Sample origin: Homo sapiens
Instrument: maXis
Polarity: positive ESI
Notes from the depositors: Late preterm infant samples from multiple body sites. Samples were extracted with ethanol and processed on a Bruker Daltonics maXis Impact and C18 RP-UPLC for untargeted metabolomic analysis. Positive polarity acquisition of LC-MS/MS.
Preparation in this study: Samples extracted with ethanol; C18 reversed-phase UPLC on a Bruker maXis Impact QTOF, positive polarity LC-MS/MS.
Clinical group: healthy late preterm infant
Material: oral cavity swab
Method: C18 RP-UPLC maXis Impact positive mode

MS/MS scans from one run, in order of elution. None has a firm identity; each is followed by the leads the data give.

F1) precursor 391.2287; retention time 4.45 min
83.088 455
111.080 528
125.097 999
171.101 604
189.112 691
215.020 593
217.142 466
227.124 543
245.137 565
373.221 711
Tentative composition C19H35O8+.
Peak assignments: 111.080 = C7H11O+; 125.097 = C8H13O+; 171.101 = C9H15O3+; 189.112 = C9H17O4+; 217.142 = C11H21O4+; 245.137 = C12H21O5+; 373.221 = C19H33O7+

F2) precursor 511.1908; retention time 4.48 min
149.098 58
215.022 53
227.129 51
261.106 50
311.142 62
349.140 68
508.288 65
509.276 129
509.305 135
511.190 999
Tentative composition C26H32NaO9+. Another ion of the same compound would help confirm this.

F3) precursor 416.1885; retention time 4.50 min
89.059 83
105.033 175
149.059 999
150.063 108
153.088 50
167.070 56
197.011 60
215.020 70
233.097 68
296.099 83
Tentative composition C19H30NO9+. This scan alone may not settle the call.
Ranked candidates for C19H26O9 [M+NH4]+: O=C(O)CCC(=O)OCCOCCOCCOCCOC(=O)c1ccccc1 (in silico) (0.10); none of these (0.90)
Peak assignments: 89.059 = C4H9O2+; 105.033 = C7H5O+; 149.059 = C9H9O2+; 167.070 = C9H11O3+; 215.020 = C8H7O7+; 296.099 = C10H18NO9+

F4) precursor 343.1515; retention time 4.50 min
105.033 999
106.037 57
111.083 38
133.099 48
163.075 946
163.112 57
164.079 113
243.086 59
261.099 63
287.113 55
C20H23O5+; most likely C20H22O5 as [M+H]+. No structure assigned.
Ranked candidates for C20H22O5 [M+H]+: Di(propylene glycol) dibenzoate, CC(COCC(C)OC(=O)c1ccccc1)OC(=O)c1ccccc1 (0.30); 2-(2-benzoyloxypropoxy)propyl benzoate, CC(COC(=O)c1ccccc1)OCC(C)OC(=O)c1ccccc1 (0.16); 3-(3-benzoyloxypropoxy)propyl benzoate, O=C(OCCCOCCCOC(=O)c1ccccc1)c1ccccc1 (0.12); 2-(1-benzoyloxypropan-2-yloxy)propyl benzoate, CC(COC(=O)c1ccccc1)OC(C)COC(=O)c1ccccc1 (0.08); none of these (0.34)
Peak assignments: 105.033 = C7H5O+; 163.075 = C10H11O2+; 163.112 = C11H15O+

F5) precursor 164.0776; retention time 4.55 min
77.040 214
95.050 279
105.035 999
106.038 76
Tentative composition C10H11O2+. What was isolated is the M+1 isotope of that ion.

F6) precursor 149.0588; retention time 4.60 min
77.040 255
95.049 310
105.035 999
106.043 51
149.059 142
Composition C9H9O2+; not identified further. Some main peaks are unassigned, so the spectrum may be mixed.

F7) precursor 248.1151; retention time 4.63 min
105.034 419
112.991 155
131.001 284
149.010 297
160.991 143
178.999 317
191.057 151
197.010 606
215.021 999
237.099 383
Reads as metal adduct ion.

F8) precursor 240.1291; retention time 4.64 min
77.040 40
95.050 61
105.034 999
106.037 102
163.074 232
Tentative composition C13H19O4+. What was isolated is the M+1 isotope of that ion.

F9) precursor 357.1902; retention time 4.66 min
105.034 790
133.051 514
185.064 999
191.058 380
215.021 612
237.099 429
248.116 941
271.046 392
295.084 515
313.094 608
Reads as metal adduct ion.

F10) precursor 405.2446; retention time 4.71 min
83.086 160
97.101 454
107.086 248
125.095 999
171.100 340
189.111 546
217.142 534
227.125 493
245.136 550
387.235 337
Tentative composition C20H37O8+.
Peak assignments: 83.086 = C6H11+; 97.101 = C7H13+; 107.086 = C8H11+; 125.095 = C8H13O+; 171.100 = C9H15O3+; 189.111 = C9H17O4+; 217.142 = C11H21O4+; 227.125 = C12H19O4+; 245.136 = C12H21O5+; 387.235 = C20H35O7+

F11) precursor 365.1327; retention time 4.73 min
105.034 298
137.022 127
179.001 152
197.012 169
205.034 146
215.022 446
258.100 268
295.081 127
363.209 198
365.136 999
Tentative composition C20H22NaO5+. This scan alone may not settle the call.

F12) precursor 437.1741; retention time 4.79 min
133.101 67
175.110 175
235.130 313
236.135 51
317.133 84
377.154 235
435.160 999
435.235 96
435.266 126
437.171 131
C20H30NaO9+; most likely C20H30O9 as [M+Na]+. No structure assigned.

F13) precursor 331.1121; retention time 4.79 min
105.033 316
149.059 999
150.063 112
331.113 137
C16H20NaO6+; most likely C16H20O6 as [M+Na]+. No structure assigned.
Ranked candidates for C16H20O6 [M+Na]+: 2-[2-(2-prop-2-enoyloxyethoxy)ethoxy]ethyl benzoate, C=CC(=O)OCCOCCOCCOC(=O)c1ccccc1 (0.09); CCOC(=O)CC1(C2(c3ccccc3)OCCO2)OCCO1 (0.08); none of these (0.83)
Peak assignments: 105.033 = C7H5O+; 331.113 = precursor

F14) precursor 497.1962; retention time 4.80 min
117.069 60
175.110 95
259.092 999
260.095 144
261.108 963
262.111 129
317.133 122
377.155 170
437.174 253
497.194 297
Tentative composition C22H34NaO11+. This scan alone may not settle the call.
Peak assignments: 117.069 = C9H9+; 259.092 = C13H16NaO4+; 261.108 = C13H18NaO4+; 317.133 = C16H22NaO5+; 437.174 = C20H30NaO9+; 497.194 = precursor

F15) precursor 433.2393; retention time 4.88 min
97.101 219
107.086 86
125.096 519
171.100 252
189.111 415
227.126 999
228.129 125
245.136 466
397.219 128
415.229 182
Tentative composition C21H37O9+.
Peak assignments: 97.101 = C7H13+; 107.086 = C8H11+; 125.096 = C8H13O+; 171.100 = C9H15O3+; 189.111 = C9H17O4+; 227.126 = C12H19O4+; 245.136 = C12H21O5+; 397.219 = C21H33O7+; 415.229 = C21H35O8+

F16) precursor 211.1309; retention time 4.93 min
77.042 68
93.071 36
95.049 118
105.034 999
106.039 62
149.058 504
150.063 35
Tentative composition C12H19O3+. This scan alone may not settle the call.
Peak assignments: 95.049 = C6H7O+; 105.034 = C7H5O+; 149.058 = C9H9O2+

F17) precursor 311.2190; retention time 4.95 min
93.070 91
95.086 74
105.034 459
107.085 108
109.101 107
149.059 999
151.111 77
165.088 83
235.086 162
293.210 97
C18H31O4+; most likely C18H30O4 as [M+H]+. No structure assigned.
Peak assignments: 93.070 = C7H9+; 95.086 = C7H11+; 105.034 = C7H5O+; 107.085 = C8H11+; 109.101 = C8H13+; 149.059 = C9H9O2+; 151.111 = C10H15O+; 293.210 = C18H29O3+

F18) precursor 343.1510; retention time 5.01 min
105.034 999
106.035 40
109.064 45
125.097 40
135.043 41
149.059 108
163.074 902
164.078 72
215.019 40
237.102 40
[M+H]+ of C20H22O5; a weak lead is Di(propylene glycol) dibenzoate, CC(COCC(C)OC(=O)c1ccccc1)OC(=O)c1ccccc1 or something close to it. This scan alone may not settle the call.
Ranked candidates for C20H22O5 [M+H]+: Di(propylene glycol) dibenzoate, CC(COCC(C)OC(=O)c1ccccc1)OC(=O)c1ccccc1 (0.40); 3-(2-benzoyloxypropoxy)propyl benzoate, CC(COCCCOC(=O)c1ccccc1)OC(=O)c1ccccc1 (0.03); 2-(2-benzoyloxypropoxy)propyl benzoate, CC(COC(=O)c1ccccc1)OCC(C)OC(=O)c1ccccc1 (0.03); none of these (0.54)
Peak assignments: 105.034 = C7H5O+; 109.064 = C7H9O+; 135.043 = C8H7O2+; 149.059 = C9H9O2+; 163.074 = C10H11O2+

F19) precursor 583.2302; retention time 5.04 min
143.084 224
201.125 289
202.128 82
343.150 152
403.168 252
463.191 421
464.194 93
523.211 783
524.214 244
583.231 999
C26H40NaO13+; most likely C26H40O13 as [M+Na]+. No structure assigned.
Peak assignments: 343.150 = C18H24NaO5+; 403.168 = C20H28NaO7+; 523.211 = C24H36NaO11+; 583.231 = precursor

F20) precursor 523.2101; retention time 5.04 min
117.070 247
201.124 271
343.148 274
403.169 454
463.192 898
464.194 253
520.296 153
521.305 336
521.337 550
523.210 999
C24H36NaO11+; most likely C24H36O11 as [M+Na]+. No structure assigned.
Peak assignments: 117.070 = C9H9+; 201.124 = C12H18NaO+; 343.148 = C18H24NaO5+; 403.169 = C20H28NaO7+; 463.192 = C22H32NaO9+; 523.210 = precursor

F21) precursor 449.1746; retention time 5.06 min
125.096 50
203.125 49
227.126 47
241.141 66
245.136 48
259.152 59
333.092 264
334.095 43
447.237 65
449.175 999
Tentative composition C21H30NaO9+. This scan alone may not settle the call.
Peak assignments: 125.096 = C8H13O+; 203.125 = C10H19O4+; 333.092 = C15H18NaO7+; 449.175 = precursor

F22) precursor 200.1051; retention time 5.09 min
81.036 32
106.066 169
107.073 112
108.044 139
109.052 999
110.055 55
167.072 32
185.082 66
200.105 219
[M+H]+ of C13H13NO; a weak lead is 3-(4-methylanilino)phenol, Cc1ccc(Nc2cccc(O)c2)cc1 or something close to it.
Peak assignments: 106.066 = C7H8N+; 108.044 = C6H6NO+; 200.105 = precursor

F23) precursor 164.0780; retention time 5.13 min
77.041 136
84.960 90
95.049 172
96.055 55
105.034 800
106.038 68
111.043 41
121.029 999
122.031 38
Composition C10H11O2+; not identified further. What was isolated is the M+1 isotope of that ion.

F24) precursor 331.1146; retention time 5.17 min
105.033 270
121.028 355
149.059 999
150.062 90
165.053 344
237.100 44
C18H19O6+; most likely C18H18O6 as [M+H]+. No structure assigned.
Ranked candidates for C18H18O6 [M+H]+: O=C(OCCOCCOC(=O)c1ccc(O)cc1)c1ccccc1 (in silico) (0.16); O=C(OCCOCCOC(=O)c1ccccc1O)c1ccccc1 (in silico) (0.03); none of these (0.81)
Peak assignments: 105.033 = C7H5O+; 121.028 = C7H5O2+; 149.059 = C9H9O2+; 165.053 = C9H9O3+

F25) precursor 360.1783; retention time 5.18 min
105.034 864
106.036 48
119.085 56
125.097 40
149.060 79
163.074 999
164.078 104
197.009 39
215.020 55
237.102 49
Tentatively Di(propylene glycol) dibenzoate, CC(COCC(C)OC(=O)c1ccccc1)OC(=O)c1ccccc1 (C20H22O5, [M+NH4]+). Class: Benzene and substituted derivatives.
Ranked candidates for C20H22O5 [M+NH4]+: Di(propylene glycol) dibenzoate, CC(COCC(C)OC(=O)c1ccccc1)OC(=O)c1ccccc1 (0.60); 2-(2-benzoyloxypropoxy)propyl benzoate, CC(COC(=O)c1ccccc1)OCC(C)OC(=O)c1ccccc1 (0.14); 2-(1-benzoyloxypropan-2-yloxy)propyl benzoate, CC(COC(=O)c1ccccc1)OC(C)COC(=O)c1ccccc1 (0.06); 3-(3-benzoyloxypropoxy)propyl benzoate, O=C(OCCCOCCCOC(=O)c1ccccc1)c1ccccc1 (0.04); none of these (0.16)
Peak assignments: 105.034 = C7H5O+; 119.085 = C9H11+; 149.060 = C9H9O2+; 163.074 = C10H11O2+

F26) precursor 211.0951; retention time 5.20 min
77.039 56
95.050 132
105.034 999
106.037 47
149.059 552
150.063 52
Likely 2-(2-Hydroxyethoxy)ethyl benzoate, O=C(OCCOCCO)c1ccccc1 (C11H14O4, [M+H]+). Class: Benzene and substituted derivatives.
Ranked candidates for C11H14O4 [M+H]+: 2-(2-Hydroxyethoxy)ethyl benzoate, O=C(OCCOCCO)c1ccccc1 (0.75); none of these (0.25)
Peak assignments: 77.039 = C6H5+ phenyl; 95.050 = C6H7O+; 105.034 = C7H5O+ benzoyl; 149.059 = C9H9O2+

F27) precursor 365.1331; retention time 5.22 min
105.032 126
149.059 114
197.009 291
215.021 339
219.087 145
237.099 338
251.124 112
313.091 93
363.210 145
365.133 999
Tentative composition C20H22NaO5+. This scan alone may not settle the call.

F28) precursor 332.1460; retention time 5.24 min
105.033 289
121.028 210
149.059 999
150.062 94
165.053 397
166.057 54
Likely Diethylene glycol dibenzoate, O=C(OCCOCCOC(=O)c1ccccc1)c1ccccc1 (C18H18O5, [M+NH4]+). Class: Benzene and substituted derivatives. This scan alone may not settle the call.
Ranked candidates for C18H18O5 [M+NH4]+: Diethylene glycol dibenzoate, O=C(OCCOCCOC(=O)c1ccccc1)c1ccccc1 (0.80); none of these (0.20)
Peak assignments: 105.033 = C7H5O+ benzoyl; 121.028 = C7H5O2+; 149.059 = C9H9O2+; 165.053 = C9H9O3+

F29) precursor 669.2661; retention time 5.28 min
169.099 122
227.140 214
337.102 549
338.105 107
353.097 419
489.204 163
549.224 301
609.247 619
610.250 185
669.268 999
Tentative composition C30H46NaO15+. This scan alone may not settle the call.
Peak assignments: 227.140 = C14H20NaO+; 489.204 = C24H34NaO9+; 549.224 = C26H38NaO11+; 609.247 = C28H42NaO13+; 669.268 = precursor

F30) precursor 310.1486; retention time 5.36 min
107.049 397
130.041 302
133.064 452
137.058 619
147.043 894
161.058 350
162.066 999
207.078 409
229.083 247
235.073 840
Likely calcium adduct ion: CaC12H30O4S+.

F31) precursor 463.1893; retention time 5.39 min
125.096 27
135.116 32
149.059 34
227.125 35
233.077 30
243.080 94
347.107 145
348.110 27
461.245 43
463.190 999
Tentative composition C22H32NaO9+. This scan alone may not settle the call.
Peak assignments: 125.096 = C8H13O+; 227.125 = C10H20NaO4+; 233.077 = C11H14NaO4+; 347.107 = C16H20NaO7+; 463.190 = precursor

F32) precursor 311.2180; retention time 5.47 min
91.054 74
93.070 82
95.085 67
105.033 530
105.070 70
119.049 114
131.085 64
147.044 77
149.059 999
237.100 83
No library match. No formula scored well. By mass alone: 93.070 C7H9+.

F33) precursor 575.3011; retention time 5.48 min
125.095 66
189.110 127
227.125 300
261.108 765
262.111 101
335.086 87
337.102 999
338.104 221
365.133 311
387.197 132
Tentative composition C28H47O12+. This scan alone may not settle the call. Some main peaks are unassigned, so the spectrum may be mixed.

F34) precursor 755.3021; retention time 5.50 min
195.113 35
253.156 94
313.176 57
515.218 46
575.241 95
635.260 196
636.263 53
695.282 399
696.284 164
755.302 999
Tentative composition C34H52NaO17+.
Peak assignments: 575.241 = C28H40NaO11+; 695.282 = C32H48NaO15+; 755.302 = precursor
